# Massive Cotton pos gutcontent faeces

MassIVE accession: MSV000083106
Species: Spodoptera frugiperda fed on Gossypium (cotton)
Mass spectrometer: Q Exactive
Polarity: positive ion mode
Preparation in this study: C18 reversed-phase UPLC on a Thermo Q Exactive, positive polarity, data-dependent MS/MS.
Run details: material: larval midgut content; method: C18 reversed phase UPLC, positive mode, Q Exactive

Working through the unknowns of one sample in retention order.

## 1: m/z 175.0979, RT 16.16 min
strong (>30%): 134.0716 [C7H8N3+ (loss of C2H3N)] 157.0429 175.0980 [C9H11N4+ precursor]
medium (5-30%): 69.0454 [C3H5N2+] 93.0452 [C5H5N2+ (loss of C4H6N2)] 107.0605 [C6H7N2+ (loss of C3H4N2)] 121.0763 [C7H9N2+ (loss of C2H2N2)] 133.9306 135.0791 [C7H9N3+•] 148.0869 [C8H10N3+ (loss of HCN)] 151.9410 158.0713 [C9H8N3+ (loss of NH3)]
weak (<5%): 101.0081 144.0671
Interpretation: Best ion formula, uncertain: C9H11N4+.

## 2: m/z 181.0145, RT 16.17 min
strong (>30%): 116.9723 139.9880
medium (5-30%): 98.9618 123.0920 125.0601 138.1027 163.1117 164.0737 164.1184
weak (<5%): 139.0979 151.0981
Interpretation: Reads as inorganic or metal-containing ion. This scan alone may not settle the call.

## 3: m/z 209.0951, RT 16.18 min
strong (>30%): 72.0451 [C3H6NO+] 173.0742 [C7H13N2OS+ (loss of 2 H2O)] 192.0688 [C7H14NO3S+ (loss of NH3)] 209.0952 [C7H17N2O3S+ precursor]
medium (5-30%): 96.9957 [CH5O3S+] 120.0479 [C4H10NOS+ (loss of C3H7NO2)] 138.0582 [C4H12NO2S+ (loss of C3H5NO)] 146.0633 [C6H12NOS+ (loss of CH5NO2)] 164.0737 [C6H14NO2S+ (loss of CH3NO)] 181.1004 [C6H17N2O2S+ (loss of CO)] 191.0848 [C7H15N2O2S+ (loss of H2O)]
weak (<5%): 78.9851 [CH3O2S+] 150.0219 [C4H8NO3S+ (loss of C3H9N)]
Interpretation: Best ion formula, uncertain: C7H17N2O3S+. This spectrum alone may not be enough to confirm it.

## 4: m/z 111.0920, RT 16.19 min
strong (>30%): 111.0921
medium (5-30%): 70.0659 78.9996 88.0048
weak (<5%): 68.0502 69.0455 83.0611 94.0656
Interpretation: Ion formula C6H11N2+; adduct and structure open.

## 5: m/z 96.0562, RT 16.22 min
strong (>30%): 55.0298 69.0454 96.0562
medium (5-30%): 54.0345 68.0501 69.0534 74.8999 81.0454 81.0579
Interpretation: Neutral losses: HCN to 69.0454. By mass alone: 81.0454 C4H5N2+, 69.0454 C3H5N2+, 68.0501 C4H6N+, 55.0298 C2H3N2+, 54.0345 C3H4N+.

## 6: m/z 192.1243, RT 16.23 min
strong (>30%): 192.1244 [C9H14N5+ precursor]
medium (5-30%): 72.0450 78.9852 96.9957 109.0765 [C6H9N2+ (loss of C3H5N3)] 110.0717 [C5H8N3+ (loss of C4H6N2)] 111.0794 112.0873 [C5H10N3+ (loss of C4H4N2)] 149.0825 [C7H9N4+ (loss of C2H5N)] 150.0220 150.1028 [C8H12N3+ (loss of CH2N2)] 151.0980 [C7H11N4+ (loss of C2H3N)] 152.1058 [C7H12N4+•] 175.0979 [C9H11N4+ (loss of NH3)]
Interpretation: Ion formula C9H14N5+; adduct and structure open.

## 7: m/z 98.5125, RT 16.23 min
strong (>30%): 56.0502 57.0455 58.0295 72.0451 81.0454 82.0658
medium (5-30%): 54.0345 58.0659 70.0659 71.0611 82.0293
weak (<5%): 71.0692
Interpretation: No annotation.

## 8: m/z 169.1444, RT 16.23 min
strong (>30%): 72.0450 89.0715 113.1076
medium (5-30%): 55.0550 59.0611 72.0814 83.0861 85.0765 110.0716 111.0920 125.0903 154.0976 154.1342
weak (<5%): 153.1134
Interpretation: Ion formula C8H17N4+; adduct and structure open. This scan alone may not settle the call. Some main peaks are unassigned, so the spectrum may be mixed.

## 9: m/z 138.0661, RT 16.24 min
strong (>30%): 56.0502 [C3H6N+ (loss of C3H2N2O)] 95.0609 [C5H7N2+ (loss of HNCO)] 97.0766 111.0558 [C5H7N2O+ (loss of HCN)] 121.0763 138.0663 [C6H8N3O+ precursor]
medium (5-30%): 70.0657 [C4H8N+ (loss of C2N2O)] 80.0501 [C5H6N+ (loss of CH2N2O)] 83.0609 [C4H7N2+ (loss of C2HNO)] 94.0656 110.0718 [C5H8N3+ (loss of CO)] 111.0921 120.0478 120.0559 [C6H6N3+ (loss of H2O)]
Interpretation: C6H8N3O+; most likely C6H7N3O as [M+H]+. No structure assigned.

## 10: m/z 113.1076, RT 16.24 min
strong (>30%): 70.0658 [C4H8N+ (loss of C2H5N)] 83.0610 [C4H7N2+ (loss of C2H6)] 95.0610 96.0813 [C6H10N+ (loss of NH3)] 113.1077 [C6H13N2+ precursor]
medium (5-30%): 54.0345 [C3H4N+ (loss of C3H9N)] 56.0503 [C3H6N+ (loss of C3H7N)] 58.0658 [C3H8N+ (loss of C3H5N)] 60.0451 71.0611 [C3H7N2+ (loss of C3H6)] 72.0450 72.0815 [C4H10N+ (loss of C2H3N)] 81.0454 90.0013
Interpretation: C6H13N2+; most likely C6H12N2 as [M+H]+. No structure assigned.
Possible structures for C6H14N2O [M+H-H2O]+ (probability): N-acetylputrescine, CC(=O)NCCCCN (0.14) | something else (0.86)

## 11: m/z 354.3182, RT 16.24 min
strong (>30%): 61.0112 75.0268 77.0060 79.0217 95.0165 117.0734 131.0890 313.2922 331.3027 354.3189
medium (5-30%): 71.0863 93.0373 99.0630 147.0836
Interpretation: By mass alone: 71.0863 C5H11+.

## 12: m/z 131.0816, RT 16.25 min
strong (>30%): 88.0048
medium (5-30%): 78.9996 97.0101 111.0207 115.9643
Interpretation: Best ion formula, uncertain: C5H11N2O2+. This ion alone may not settle the call. Some main peaks are unassigned, so the spectrum may be mixed.

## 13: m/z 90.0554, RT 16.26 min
strong (>30%): 72.0450 [C3H6NO+ (loss of H2O)] 90.0555 [C3H8NO2+ precursor]
medium (5-30%): 58.0295 [C2H4NO+ (loss of CH4O)] 59.0373 60.0450 [C2H6NO+ (loss of CH2O)]
weak (<5%): 62.0713 72.0815 73.0528
Interpretation: C3H8NO2+; most likely C3H7NO2 as [M+H]+. No structure assigned.
Possible structures for C3H7NO2 [M+H]+ (probability): Alanine, CC(N)C(=O)O (0.22) | methoxyacetamide, COCC(N)=O (0.03) | 2-aminocyclopropane-1,1-diol, NC1CC1(O)O (0.03) | something else (0.72)

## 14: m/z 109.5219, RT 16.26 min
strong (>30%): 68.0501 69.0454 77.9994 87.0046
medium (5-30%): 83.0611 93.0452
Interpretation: Not annotated.

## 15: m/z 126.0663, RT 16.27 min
strong (>30%): 59.0611 [C2H7N2+ (loss of C3HNO)] 68.0501 [C4H6N+ (loss of CH2N2O)] 85.0766 109.0764
medium (5-30%): 58.0659 [C3H8N+ (loss of C2N2O)] 70.0657 [C4H8N+ (loss of CN2O)] 82.0657 83.0610 [C4H7N2+ (loss of HNCO)] 84.0563 [C3H6N3+ (loss of C2H2O)] 84.0814 86.0845 98.0718 [C4H8N3+ (loss of CO)] 99.0921 126.0665 [C5H8N3O+ precursor]
Interpretation: C5H8N3O+; most likely C5H7N3O as [M+H]+. No structure assigned.

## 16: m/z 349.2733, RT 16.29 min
strong (>30%): 349.2735 [C22H37O3+ precursor]
medium (5-30%): 123.0807 [C8H11O+] 177.1277 [C12H17O+] 178.1306 179.1431 [C12H19O+] 293.2111 [C18H29O3+ (loss of C4H8)] 320.2299
weak (<5%): 95.0862 [C7H11+] 119.0856 [C9H11+] 121.1013 [C9H13+] 135.0811 [C9H11O+] 137.0964 [C9H13O+] 206.1622 331.2629
Interpretation: C22H37O3+; most likely C22H36O3 as [M+H]+. No structure assigned.
Possible structures for C22H36O3 [M+H]+ (probability): 12,15-Epoxy-13,14-dimethyleicosa-10,12,14-trienoic acid, CCCCCc1oc(C=CCCCCCCCCC(=O)O)c(C)c1C (0.33) | something else (0.67)

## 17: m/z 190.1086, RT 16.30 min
strong (>30%): 149.0824 [C7H9N4+ (loss of C2H3N)] 167.0555 190.1087 [C9H12N5+ precursor]
medium (5-30%): 108.0561 [C5H6N3+ (loss of C4H6N2)] 110.0716 [C5H8N3+ (loss of C4H4N2)] 111.0794 121.9664 122.0716 [C6H8N3+ (loss of C3H4N2)] 147.0667 [C7H7N4+ (loss of C2H5N)] 148.0871 [C8H10N3+ (loss of CH2N2)] 149.0451 150.0902 [C7H10N4+•] 163.0978 [C8H11N4+ (loss of HCN)] 173.0822 [C9H9N4+ (loss of NH3)]
Interpretation: Best ion formula, uncertain: C9H12N5+.

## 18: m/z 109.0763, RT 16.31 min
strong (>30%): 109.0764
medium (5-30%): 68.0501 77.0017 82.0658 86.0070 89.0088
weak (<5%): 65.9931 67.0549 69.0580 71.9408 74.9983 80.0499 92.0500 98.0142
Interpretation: Best ion formula, uncertain: C6H9N2+. This spectrum alone may not be enough to confirm it.

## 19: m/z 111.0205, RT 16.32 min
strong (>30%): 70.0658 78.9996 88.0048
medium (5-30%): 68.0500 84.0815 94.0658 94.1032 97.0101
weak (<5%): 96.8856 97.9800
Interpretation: No confident match or formula.

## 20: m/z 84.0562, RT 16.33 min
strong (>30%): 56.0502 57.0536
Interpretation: C3H6N3+; most likely C3H5N3 as [M+H]+. No structure assigned.

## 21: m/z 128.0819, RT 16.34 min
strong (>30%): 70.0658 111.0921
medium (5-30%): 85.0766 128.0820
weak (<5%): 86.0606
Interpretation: Best ion formula, uncertain: C5H10N3O+. Some main peaks are unassigned, so the spectrum may be mixed.

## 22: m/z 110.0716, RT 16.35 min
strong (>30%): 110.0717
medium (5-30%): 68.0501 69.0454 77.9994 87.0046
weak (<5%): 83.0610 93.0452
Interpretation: Ion formula C5H8N3+; adduct and structure open.

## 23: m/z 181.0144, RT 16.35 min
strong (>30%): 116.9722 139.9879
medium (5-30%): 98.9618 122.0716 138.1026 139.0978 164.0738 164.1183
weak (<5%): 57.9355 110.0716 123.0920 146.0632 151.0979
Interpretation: Reads as inorganic or metal-containing ion. This scan alone may not settle the call.

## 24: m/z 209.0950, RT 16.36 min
strong (>30%): 72.0450 [C3H6NO+] 173.0742 [C7H13N2OS+ (loss of 2 H2O)] 192.0687 [C7H14NO3S+ (loss of NH3)] 209.0951 [C7H17N2O3S+ precursor]
medium (5-30%): 78.9850 [CH3O2S+] 96.9956 [CH5O3S+] 120.0478 [C4H10NOS+ (loss of C3H7NO2)] 138.0582 [C4H12NO2S+ (loss of C3H5NO)] 146.0632 [C6H12NOS+ (loss of CH5NO2)] 164.0737 [C6H14NO2S+ (loss of CH3NO)] 181.1004 [C6H17N2O2S+ (loss of CO)] 191.0847 [C7H15N2O2S+ (loss of H2O)]
weak (<5%): 150.0219 [C4H8NO3S+ (loss of C3H9N)]
Interpretation: Best ion formula, uncertain: C7H17N2O3S+. This spectrum alone may not be enough to confirm it.

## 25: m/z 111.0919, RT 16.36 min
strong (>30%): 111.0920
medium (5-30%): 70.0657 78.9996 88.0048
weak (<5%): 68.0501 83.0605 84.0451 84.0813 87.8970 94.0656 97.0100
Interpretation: Ion formula C6H11N2+; adduct and structure open.

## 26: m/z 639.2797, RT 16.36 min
strong (>30%): 639.2817 [C36H39N4O7+ precursor]
medium (5-30%): 153.0035 [C3H5O7+] 155.0193 [C3H7O7+] 171.0139 172.0139 519.2391 537.2484 [C29H35N3O7+•] 552.2755 [C35H38NO5+ (loss of CHN3O2)] 561.2502 [C34H33N4O4+ (loss of C2H6O3)] 565.2449 [C33H33N4O5+ (loss of C3H6O2)] 589.2462 [C35H33N4O5+ (loss of CH6O2)] 616.5566 621.2708 [C36H37N4O6+ (loss of H2O)]
weak (<5%): 463.2145
Interpretation: Best ion formula, uncertain: C36H39N4O7+. This scan alone may not settle the call.

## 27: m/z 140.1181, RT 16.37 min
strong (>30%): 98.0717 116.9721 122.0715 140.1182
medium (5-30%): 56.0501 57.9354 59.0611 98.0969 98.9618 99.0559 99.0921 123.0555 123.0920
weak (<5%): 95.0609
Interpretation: Ion formula C7H14N3+; adduct and structure open.

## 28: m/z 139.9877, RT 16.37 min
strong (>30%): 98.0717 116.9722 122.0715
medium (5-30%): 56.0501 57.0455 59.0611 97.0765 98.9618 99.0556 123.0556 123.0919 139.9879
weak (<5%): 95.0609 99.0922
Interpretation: Reads as inorganic or metal-containing ion. This scan alone may not settle the call.

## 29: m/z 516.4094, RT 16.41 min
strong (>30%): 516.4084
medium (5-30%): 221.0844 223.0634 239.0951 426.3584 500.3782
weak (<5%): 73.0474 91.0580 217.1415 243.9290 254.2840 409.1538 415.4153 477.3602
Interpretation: Formula candidates: C29H58NO4S+ (score 0.09, explains 67%).
